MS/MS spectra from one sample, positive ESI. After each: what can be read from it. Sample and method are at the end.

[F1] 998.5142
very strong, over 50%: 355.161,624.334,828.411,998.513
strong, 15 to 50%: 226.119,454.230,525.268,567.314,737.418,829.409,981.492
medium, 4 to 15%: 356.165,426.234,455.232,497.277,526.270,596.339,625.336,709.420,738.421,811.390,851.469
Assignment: Neutral losses: NH3 to 981.492. No formula scored well. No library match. Observed at 3.8 min.

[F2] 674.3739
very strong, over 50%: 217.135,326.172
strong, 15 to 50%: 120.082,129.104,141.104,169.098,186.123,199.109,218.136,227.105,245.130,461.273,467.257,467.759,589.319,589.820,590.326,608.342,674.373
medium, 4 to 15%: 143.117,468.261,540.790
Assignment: Small ions: 141.104 C7H13N2O+, 129.104 C6H13N2O+, 120.082 C8H10N+. Often a marker: 120.082 (phenylalanine immonium); isomers are possible. No formula scored well. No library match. Observed at 3.9 min.

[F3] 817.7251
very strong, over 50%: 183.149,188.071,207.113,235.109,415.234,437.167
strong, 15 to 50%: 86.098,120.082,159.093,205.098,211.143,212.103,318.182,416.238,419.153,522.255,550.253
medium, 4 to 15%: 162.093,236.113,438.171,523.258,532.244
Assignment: Small ions: 159.093 C10H11N2+, 120.082 C8H10N+. Often a marker: 159.093 (tryptophan immonium), 120.082 (phenylalanine immonium); isomers are possible. No formula scored well. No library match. Observed at 4.6 min.

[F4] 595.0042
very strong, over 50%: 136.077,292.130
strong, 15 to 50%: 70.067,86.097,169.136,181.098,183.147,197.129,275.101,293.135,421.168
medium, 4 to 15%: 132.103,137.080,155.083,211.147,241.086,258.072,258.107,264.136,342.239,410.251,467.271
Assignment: Small ions: 169.136 C9H17N2O+, 86.097 C5H12N+. Often a marker: 86.097 (leucine or isoleucine immonium); isomers are possible. No formula scored well. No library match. Observed at 4.8 min.

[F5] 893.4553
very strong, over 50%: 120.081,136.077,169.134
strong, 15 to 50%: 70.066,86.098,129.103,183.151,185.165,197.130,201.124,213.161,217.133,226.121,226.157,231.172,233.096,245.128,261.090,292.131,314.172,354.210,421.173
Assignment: Best ion formula, uncertain: C45H62N7O12+. What was isolated is the M+1 isotope of that ion. Observed at 5.0 min.

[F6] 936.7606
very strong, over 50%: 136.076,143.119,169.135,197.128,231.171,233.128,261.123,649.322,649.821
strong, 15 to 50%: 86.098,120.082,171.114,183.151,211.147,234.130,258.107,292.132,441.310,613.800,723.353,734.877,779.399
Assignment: Small ions: 169.135 C9H17N2O+, 120.082 C8H10N+. Often a marker: 120.082 (phenylalanine immonium); isomers are possible. No formula scored well. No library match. Observed at 5.3 min.

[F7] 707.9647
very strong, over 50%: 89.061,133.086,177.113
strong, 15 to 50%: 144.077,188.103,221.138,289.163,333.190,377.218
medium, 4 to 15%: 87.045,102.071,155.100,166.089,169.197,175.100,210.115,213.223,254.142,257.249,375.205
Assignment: Small ions: 169.197 C12H25+, 144.077 C5H10N3O2+, 89.061 C4H9O2+, 87.045 C4H7O2+. Often a marker: 89.061 (polyethylene glycol unit); isomers are possible. No formula scored well. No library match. Observed at 7.6 min.

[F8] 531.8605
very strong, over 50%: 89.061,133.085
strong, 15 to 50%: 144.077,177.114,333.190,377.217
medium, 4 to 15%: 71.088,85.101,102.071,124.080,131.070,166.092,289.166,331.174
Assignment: Small ions: 144.077 C5H10N3O2+, 89.061 C4H9O2+, 85.101 C6H13+. Often a marker: 89.061 (polyethylene glycol unit); isomers are possible. No formula scored well. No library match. Observed at 7.7 min.

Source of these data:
Source given for the study: food metagenome
Mass spectrometer: maXis
This injection: extract: ethanol; material: yogurt; method: C18 reversed-phase UHPLC, maXis Impact, positive mode
Study: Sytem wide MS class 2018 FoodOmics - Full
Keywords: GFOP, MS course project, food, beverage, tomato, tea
